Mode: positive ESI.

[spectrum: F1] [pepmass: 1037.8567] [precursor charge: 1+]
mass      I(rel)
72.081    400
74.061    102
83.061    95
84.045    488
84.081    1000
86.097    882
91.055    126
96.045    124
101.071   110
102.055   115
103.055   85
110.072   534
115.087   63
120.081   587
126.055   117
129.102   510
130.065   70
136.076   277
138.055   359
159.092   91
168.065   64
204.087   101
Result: Low-mass fragments fit 159.092 C10H11N2+, 130.065 C9H8N+, 120.081 C8H10N+, 115.087 C5H11N2O+, 110.072 C5H8N3+, 103.055 C8H7+, 102.055 C4H8NO2+, 101.071 C4H9N2O+, 96.045 C5H6NO+, 91.055 C7H7+, 86.097 C5H12N+, 84.081 C5H10N+, 84.045 C4H6NO+, 83.061 C4H7N2+, 74.061 C3H8NO+, 72.081 C4H10N+. Possible markers: 120.081 (phenylalanine immonium), 110.072 (histidine immonium), 86.097 (leucine or isoleucine immonium). No formula scored well. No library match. It comes off at 6.0 min.

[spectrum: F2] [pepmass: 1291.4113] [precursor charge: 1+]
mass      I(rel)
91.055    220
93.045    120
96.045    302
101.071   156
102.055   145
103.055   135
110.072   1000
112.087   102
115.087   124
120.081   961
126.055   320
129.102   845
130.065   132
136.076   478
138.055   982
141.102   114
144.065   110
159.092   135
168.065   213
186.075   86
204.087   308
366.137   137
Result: Low-mass fragments fit 159.092 C10H11N2+, 144.065 C6H10NO3+, 130.065 C9H8N+, 120.081 C8H10N+, 115.087 C5H11N2O+, 112.087 C5H10N3+, 110.072 C5H8N3+, 103.055 C8H7+, 102.055 C4H8NO2+, 101.071 C4H9N2O+, 96.045 C5H6NO+, 93.045 C5H5N2+, 91.055 C7H7+. Possible markers: 120.081 (phenylalanine immonium), 110.072 (histidine immonium), 91.055 (benzyl or tropylium). No formula scored well. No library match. It comes off at 6.0 min.

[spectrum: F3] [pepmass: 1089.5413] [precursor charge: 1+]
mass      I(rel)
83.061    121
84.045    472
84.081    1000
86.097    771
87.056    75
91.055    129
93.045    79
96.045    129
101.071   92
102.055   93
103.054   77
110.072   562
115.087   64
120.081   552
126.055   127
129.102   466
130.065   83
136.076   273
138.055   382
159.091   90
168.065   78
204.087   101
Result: Low-mass fragments fit 130.065 C9H8N+, 120.081 C8H10N+, 115.087 C5H11N2O+, 110.072 C5H8N3+, 103.054 C8H7+, 102.055 C4H8NO2+, 101.071 C4H9N2O+, 96.045 C5H6NO+, 93.045 C5H5N2+, 91.055 C7H7+, 87.056 C3H7N2O+, 86.097 C5H12N+, 84.081 C5H10N+, 84.045 C4H6NO+, 83.061 C4H7N2+. Possible markers: 120.081 (phenylalanine immonium), 110.072 (histidine immonium), 86.097 (leucine or isoleucine immonium). No formula scored well. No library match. It comes off at 6.0 min.

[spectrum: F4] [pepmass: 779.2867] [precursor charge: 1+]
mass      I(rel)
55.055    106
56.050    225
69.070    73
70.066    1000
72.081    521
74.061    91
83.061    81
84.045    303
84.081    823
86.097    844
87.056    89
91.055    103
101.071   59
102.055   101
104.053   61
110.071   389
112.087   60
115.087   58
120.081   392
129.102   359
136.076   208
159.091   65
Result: Low-mass fragments fit 120.081 C8H10N+, 115.087 C5H11N2O+, 112.087 C5H10N3+, 110.071 C5H8N3+, 102.055 C4H8NO2+, 101.071 C4H9N2O+, 91.055 C7H7+, 87.056 C3H7N2O+, 86.097 C5H12N+, 84.081 C5H10N+, 84.045 C4H6NO+, 83.061 C4H7N2+, 74.061 C3H8NO+, 72.081 C4H10N+, 70.066 C4H8N+, 69.070 C5H9+, 56.050 C3H6N+, 55.055 C4H7+. Possible markers: 120.081 (phenylalanine immonium), 110.071 (histidine immonium), 86.097 (leucine or isoleucine immonium). No formula scored well. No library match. It comes off at 6.0 min.

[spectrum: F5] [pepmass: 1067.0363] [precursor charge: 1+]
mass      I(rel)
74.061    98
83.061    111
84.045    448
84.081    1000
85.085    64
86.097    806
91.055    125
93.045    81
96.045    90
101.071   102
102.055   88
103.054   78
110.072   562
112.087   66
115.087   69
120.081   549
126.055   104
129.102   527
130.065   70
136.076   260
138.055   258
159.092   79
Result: Low-mass fragments fit 159.092 C10H11N2+, 130.065 C9H8N+, 120.081 C8H10N+, 115.087 C5H11N2O+, 112.087 C5H10N3+, 110.072 C5H8N3+, 103.054 C8H7+, 102.055 C4H8NO2+, 101.071 C4H9N2O+, 96.045 C5H6NO+, 93.045 C5H5N2+, 91.055 C7H7+, 86.097 C5H12N+, 84.081 C5H10N+, 84.045 C4H6NO+, 83.061 C4H7N2+, 74.061 C3H8NO+. Possible markers: 120.081 (phenylalanine immonium), 110.072 (histidine immonium), 86.097 (leucine or isoleucine immonium). No formula scored well. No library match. It comes off at 6.0 min.

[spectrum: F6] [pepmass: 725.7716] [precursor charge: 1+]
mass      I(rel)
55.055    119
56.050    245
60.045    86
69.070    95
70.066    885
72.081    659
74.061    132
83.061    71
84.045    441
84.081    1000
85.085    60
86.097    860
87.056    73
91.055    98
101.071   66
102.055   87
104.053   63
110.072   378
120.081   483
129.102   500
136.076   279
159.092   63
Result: Low-mass fragments fit 159.092 C10H11N2+, 120.081 C8H10N+, 110.072 C5H8N3+, 102.055 C4H8NO2+, 101.071 C4H9N2O+, 91.055 C7H7+, 87.056 C3H7N2O+, 86.097 C5H12N+, 84.081 C5H10N+, 84.045 C4H6NO+, 83.061 C4H7N2+, 74.061 C3H8NO+, 72.081 C4H10N+, 70.066 C4H8N+, 69.070 C5H9+, 60.045 C2H6NO+, 56.050 C3H6N+, 55.055 C4H7+. Possible markers: 120.081 (phenylalanine immonium), 110.072 (histidine immonium), 86.097 (leucine or isoleucine immonium). No formula scored well. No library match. It comes off at 6.0 min.

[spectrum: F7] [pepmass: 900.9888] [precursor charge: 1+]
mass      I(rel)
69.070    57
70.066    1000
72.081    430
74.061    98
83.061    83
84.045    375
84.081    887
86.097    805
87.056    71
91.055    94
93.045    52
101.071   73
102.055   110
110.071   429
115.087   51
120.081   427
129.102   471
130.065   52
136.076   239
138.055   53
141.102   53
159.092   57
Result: Low-mass fragments fit 159.092 C10H11N2+, 138.055 C7H8NO2+, 130.065 C9H8N+, 120.081 C8H10N+, 115.087 C5H11N2O+, 110.071 C5H8N3+, 102.055 C4H8NO2+, 101.071 C4H9N2O+, 93.045 C5H5N2+, 91.055 C7H7+, 87.056 C3H7N2O+, 86.097 C5H12N+, 84.081 C5H10N+, 84.045 C4H6NO+, 83.061 C4H7N2+, 74.061 C3H8NO+, 72.081 C4H10N+, 70.066 C4H8N+, 69.070 C5H9+. Possible markers: 120.081 (phenylalanine immonium), 110.071 (histidine immonium), 86.097 (leucine or isoleucine immonium). No formula scored well. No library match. It comes off at 6.1 min.

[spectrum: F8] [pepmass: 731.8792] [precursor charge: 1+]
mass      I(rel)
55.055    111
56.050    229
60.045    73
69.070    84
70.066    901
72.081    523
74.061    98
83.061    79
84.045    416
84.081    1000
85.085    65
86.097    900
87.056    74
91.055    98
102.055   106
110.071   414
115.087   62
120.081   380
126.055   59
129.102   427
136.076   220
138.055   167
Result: Low-mass fragments fit 120.081 C8H10N+, 115.087 C5H11N2O+, 110.071 C5H8N3+, 102.055 C4H8NO2+, 91.055 C7H7+, 87.056 C3H7N2O+, 86.097 C5H12N+, 84.081 C5H10N+, 84.045 C4H6NO+, 83.061 C4H7N2+, 74.061 C3H8NO+, 72.081 C4H10N+, 70.066 C4H8N+, 69.070 C5H9+, 60.045 C2H6NO+, 56.050 C3H6N+, 55.055 C4H7+. Possible markers: 120.081 (phenylalanine immonium), 110.071 (histidine immonium), 84.081 (lysine or pipecolate immonium). No formula scored well. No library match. It comes off at 6.1 min.

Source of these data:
Acquired on: Q Exactive
Study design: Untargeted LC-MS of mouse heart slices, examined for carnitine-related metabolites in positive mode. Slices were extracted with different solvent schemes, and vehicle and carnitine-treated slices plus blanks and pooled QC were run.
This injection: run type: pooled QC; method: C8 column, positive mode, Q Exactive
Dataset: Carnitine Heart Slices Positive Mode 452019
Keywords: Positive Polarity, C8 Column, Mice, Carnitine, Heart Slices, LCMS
